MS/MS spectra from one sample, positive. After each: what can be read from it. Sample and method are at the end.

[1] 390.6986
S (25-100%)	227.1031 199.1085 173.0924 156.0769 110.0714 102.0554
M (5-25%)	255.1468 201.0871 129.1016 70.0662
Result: Fragments with one fitting formula: 173.0924 C7H13N2O3+, 156.0769 C6H10N3O2+, 110.0714 C5H8N3+, 102.0554 C4H8NO2+, 70.0662 C4H8N+. Possible markers: 110.0714 (histidine immonium). RT = 2.9 min

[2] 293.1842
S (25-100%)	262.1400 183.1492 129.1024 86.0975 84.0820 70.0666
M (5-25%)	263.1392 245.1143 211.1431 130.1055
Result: Fragments with one fitting formula: 86.0975 C5H12N+, 84.0820 C5H10N+. Possible markers: 86.0975 (leucine or isoleucine immonium), 84.0820 (lysine or pipecolate immonium). RT = 2.8 min

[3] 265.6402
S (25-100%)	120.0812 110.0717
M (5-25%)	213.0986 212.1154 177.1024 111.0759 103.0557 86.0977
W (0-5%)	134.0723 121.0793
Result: Unknown. RT = 3.0 min

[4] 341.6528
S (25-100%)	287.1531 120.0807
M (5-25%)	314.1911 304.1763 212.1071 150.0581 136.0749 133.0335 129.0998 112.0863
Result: Fragments with one fitting formula: 120.0807 C8H10N+. Possible markers: 120.0807 (phenylalanine immonium). RT = 1.4 min

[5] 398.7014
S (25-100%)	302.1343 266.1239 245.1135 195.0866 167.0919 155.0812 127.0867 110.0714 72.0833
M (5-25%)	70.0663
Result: Fragments with one fitting formula: 110.0714 C5H8N3+, 70.0663 C4H8N+. Possible markers: 110.0714 (histidine immonium), 70.0663 (proline immonium). RT = 0.5 min

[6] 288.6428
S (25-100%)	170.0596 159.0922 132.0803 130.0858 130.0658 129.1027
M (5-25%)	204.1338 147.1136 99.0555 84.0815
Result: Fragments with one fitting formula: 84.0815 C5H10N+. Possible markers: 84.0815 (lysine or pipecolate immonium). RT = 0.9 min

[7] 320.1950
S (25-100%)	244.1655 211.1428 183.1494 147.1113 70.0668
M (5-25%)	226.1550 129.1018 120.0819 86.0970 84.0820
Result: Fragments with one fitting formula: 120.0819 C8H10N+, 86.0970 C5H12N+, 84.0820 C5H10N+. Possible markers: 84.0820 (lysine or pipecolate immonium). RT = 0.7 min

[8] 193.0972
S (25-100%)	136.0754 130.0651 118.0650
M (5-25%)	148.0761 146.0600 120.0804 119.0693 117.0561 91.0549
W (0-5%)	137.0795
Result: Likely N-(2-acetylphenyl)-2-aminoacetamide, CC(=O)c1ccccc1NC(=O)CN (C10H12N2O2, [M+H]+). (p = 0.77). RT = 0.6 min.
Peaks: 148.0761 = C9H10NO+ loss of CH3NO; 146.0600 = C9H8NO+ loss of CH5NO; 136.0754 = C8H10NO+ from *Nc1ccccc1C(C)=O; 130.0651 = C9H8N+ loss of CH5NO2; 120.0804 = C8H10N+ loss of C2H3NO2; 118.0650 = C8H8N+ loss of C2H5NO2; 91.0549 = C7H7+ loss of C3H6N2O2
Candidates for C10H12N2O2 [M+H]+, with the chance of each: N-(2-acetylphenyl)-2-aminoacetamide, CC(=O)c1ccccc1NC(=O)CN (0.77); none of these (0.23)

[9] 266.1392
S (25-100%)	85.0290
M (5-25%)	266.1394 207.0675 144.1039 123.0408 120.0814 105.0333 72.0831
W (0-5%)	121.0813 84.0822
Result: Tentative composition C14H20NO4+. The call may need more than this one scan. (p = 0.70). RT = 2.2 min.
Peaks: 266.1394 = C14H20NO4+ (precursor); 120.0814 = C8H10N+ loss of C6H10O4; 105.0333 = C7H5O+ loss of C7H15NO3; 85.0290 = C4H5O2+ loss of C10H15NO2

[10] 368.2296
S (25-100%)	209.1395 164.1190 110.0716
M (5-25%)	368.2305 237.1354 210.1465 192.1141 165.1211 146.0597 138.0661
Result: C17H30N5O4+; most likely C17H29N5O4 as [M+H]+. No structure assigned. (p = 0.96). RT = 0.9 min.
Peaks: 368.2305 = C17H30N5O4+ (precursor); 237.1354 = C11H17N4O2+ loss of C6H13NO2; 210.1465 = C7H20N3O4+ loss of C10H10N2; 209.1395 = C10H17N4O+ loss of C7H13NO3; 192.1141 = C10H14N3O+ loss of C7H16N2O3; 164.1190 = C9H14N3+; 138.0661 = C6H8N3O+; 110.0716 = C5H8N3+
Candidates for C17H29N5O4 [M+H]+, with the chance of each: CCC(C)C(NC(=O)C(NC(=O)C(N)Cc1cnc[nH]1)C(C)C)C(=O)O (0.17); CC(C)CC(NC(=O)C(NC(=O)C(N)Cc1cnc[nH]1)C(C)C)C(=O)O (0.06); none of these (0.77)

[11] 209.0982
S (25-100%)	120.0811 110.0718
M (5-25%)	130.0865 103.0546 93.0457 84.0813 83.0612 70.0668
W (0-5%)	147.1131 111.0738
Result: Fragments with one fitting formula: 103.0546 C8H7+. RT = 0.4 min

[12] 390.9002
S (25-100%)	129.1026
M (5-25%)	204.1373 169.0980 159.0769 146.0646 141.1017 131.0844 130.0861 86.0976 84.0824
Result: Fragments with one fitting formula: 159.0769 C6H11N2O3+, 86.0976 C5H12N+. Possible markers: 86.0976 (leucine or isoleucine immonium). RT = 2.8 min

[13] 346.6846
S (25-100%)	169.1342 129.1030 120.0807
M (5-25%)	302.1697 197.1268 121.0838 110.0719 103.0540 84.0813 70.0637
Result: Fragments with one fitting formula: 120.0807 C8H10N+, 103.0540 C8H7+, 84.0813 C5H10N+. Possible markers: 120.0807 (phenylalanine immonium). RT = 1.8 min

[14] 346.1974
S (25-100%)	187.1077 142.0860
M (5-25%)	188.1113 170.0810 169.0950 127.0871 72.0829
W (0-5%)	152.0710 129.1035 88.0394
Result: Tentatively Asp-Val-Leu, CC(C)CC(NC(=O)C(NC(=O)C(N)CC(=O)O)C(C)C)C(=O)O or a related isomer (C15H27N3O6, [M+H]+). Likely class: Polypeptides. (p = 0.51). RT = 2.8 min.
Peaks: 187.1077 = C8H15N2O3+ loss of C7H13NO3; 170.0810 = C8H12NO3+ loss of C7H16N2O3; 142.0860 = C7H12NO2+; 127.0871 = C6H11N2O+
Candidates for C15H27N3O6 [M+H]+, with the chance of each: Asp-Val-Leu, CC(C)CC(NC(=O)C(NC(=O)C(N)CC(=O)O)C(C)C)C(=O)O (0.18); Asp-Val-Ile, CCC(C)C(NC(=O)C(NC(=O)C(N)CC(=O)O)C(C)C)C(=O)O (0.08); none of these (0.74)

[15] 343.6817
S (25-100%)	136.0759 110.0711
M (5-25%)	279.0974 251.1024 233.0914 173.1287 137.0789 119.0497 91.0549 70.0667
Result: Fragments with one fitting formula: 110.0711 C5H8N3+, 91.0549 C7H7+. Possible markers: 110.0711 (histidine immonium). RT = 3.0 min

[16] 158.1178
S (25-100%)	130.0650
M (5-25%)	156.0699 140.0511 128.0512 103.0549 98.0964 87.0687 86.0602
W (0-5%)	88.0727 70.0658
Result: Tentative composition C8H16NO2+. Some main peaks are unassigned, so the spectrum may be mixed. RT = 0.8 min

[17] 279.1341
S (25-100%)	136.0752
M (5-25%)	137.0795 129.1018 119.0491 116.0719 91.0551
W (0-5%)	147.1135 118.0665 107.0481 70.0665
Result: The ion is C14H19N2O4+. This scan alone may not settle the call. RT = 0.7 min

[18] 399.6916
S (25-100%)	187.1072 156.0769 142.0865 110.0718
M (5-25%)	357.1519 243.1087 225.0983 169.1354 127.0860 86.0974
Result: Fragments with one fitting formula: 156.0769 C6H10N3O2+, 86.0974 C5H12N+. RT = 0.8 min

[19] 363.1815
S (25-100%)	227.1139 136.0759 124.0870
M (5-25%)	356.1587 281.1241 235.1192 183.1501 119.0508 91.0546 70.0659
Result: Fragments with one fitting formula: 124.0870 C6H10N3+, 91.0546 C7H7+, 70.0659 C4H8N+. Possible markers: 91.0546 (benzyl or tropylium). RT = 2.4 min

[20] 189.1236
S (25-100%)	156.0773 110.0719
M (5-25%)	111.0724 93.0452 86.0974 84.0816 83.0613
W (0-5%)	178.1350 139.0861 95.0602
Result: C8H17N2O3+; most likely C8H16N2O3 as [M+H]+. No structure assigned. RT = 0.4 min

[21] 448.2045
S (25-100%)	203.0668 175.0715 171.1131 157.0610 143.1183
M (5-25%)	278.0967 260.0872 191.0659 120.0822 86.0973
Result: Fragments with one fitting formula: 157.0610 C6H9N2O3+, 120.0822 C8H10N+, 86.0973 C5H12N+. Possible markers: 120.0822 (phenylalanine immonium), 86.0973 (leucine or isoleucine immonium). RT = 0.5 min

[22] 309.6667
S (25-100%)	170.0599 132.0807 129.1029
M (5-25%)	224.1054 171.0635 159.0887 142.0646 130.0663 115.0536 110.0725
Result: No annotation. RT = 2.1 min

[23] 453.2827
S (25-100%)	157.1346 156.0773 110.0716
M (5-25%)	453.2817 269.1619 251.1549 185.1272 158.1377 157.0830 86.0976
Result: Tentatively Ala-Leu-Leu-His, CC(C)CC(NC(=O)C(C)N)C(=O)NC(CC(C)C)C(=O)NC(Cc1cnc[nH]1)C(=O)O or a related isomer (C21H36N6O5, [M+H]+). Likely class: Polypeptides. (p = 0.51). RT = 1.0 min.
Peaks: 453.2817 = C21H37N6O5+ (precursor); 269.1619 = C12H21N4O3+ loss of C9H16N2O2; 157.1346 = C8H17N2O+; 156.0773 = C6H10N3O2+; 110.0716 = C5H8N3+; 86.0976 = C5H12N+

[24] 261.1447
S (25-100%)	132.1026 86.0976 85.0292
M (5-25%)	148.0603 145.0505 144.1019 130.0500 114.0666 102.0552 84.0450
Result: C11H21N2O5+; most likely C11H20N2O5 as [M+H]+. No structure assigned. Likely class: Carboxylic acids and derivatives. (p = 0.77). RT = 0.4 min.
Peaks: 148.0603 = C5H10NO4+ loss of C6H11NO; 145.0505 = C6H9O4+ loss of C5H12N2O; 144.1019 = C7H14NO2+ loss of C4H7NO3; 132.1026 = C6H14NO2+ loss of C5H7NO3; 130.0500 = C5H8NO3+ loss of C6H13NO2; 102.0552 = C4H8NO2+ loss of C7H13NO3; 86.0976 = C5H12N+ loss of C6H9NO5; 85.0292 = C4H5O2+ loss of C7H16N2O3; 84.0450 = C4H6NO+ loss of C7H15NO4

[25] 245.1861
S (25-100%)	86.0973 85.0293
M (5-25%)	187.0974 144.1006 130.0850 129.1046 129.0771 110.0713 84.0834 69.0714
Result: Fragments with one fitting formula: 86.0973 C5H12N+, 85.0293 C4H5O2+. Possible markers: 86.0973 (leucine or isoleucine immonium). Ranked ion formulas (unconfirmed): C12H25N2O3+ (43% of fragment height). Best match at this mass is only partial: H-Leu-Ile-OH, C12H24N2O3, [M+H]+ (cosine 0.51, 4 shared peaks). RT = 1.7 min

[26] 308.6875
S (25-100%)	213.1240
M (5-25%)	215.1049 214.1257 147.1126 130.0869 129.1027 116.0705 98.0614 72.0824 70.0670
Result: Fragments with one fitting formula: 98.0614 C5H8NO+. RT = 0.6 min

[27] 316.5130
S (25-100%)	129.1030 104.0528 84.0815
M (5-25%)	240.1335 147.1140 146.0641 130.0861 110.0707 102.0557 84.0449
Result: Fragments with one fitting formula: 102.0557 C4H8NO2+, 84.0815 C5H10N+, 84.0449 C4H6NO+. Possible markers: 84.0815 (lysine or pipecolate immonium). RT = 2.8 min

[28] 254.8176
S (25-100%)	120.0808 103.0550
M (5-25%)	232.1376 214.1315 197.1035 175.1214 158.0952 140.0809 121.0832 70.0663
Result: Unknown. RT = 2.9 min

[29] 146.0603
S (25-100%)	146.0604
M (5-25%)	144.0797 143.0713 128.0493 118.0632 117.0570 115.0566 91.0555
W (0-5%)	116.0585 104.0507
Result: The ion is C9H8NO+. RT = 1.1 min

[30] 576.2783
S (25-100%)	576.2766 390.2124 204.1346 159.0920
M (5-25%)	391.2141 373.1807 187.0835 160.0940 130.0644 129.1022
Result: Fragments with one fitting formula: 159.0920 C10H11N2+. Possible markers: 159.0920 (tryptophan immonium). RT = 0.9 min

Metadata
Source given for the study: food metagenome
Acquired on: maXis
Study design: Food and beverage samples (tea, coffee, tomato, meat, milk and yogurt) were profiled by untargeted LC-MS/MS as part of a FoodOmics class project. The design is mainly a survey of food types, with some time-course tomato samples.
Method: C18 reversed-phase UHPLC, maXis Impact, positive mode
Extract: ethanol
Material: beef
Title: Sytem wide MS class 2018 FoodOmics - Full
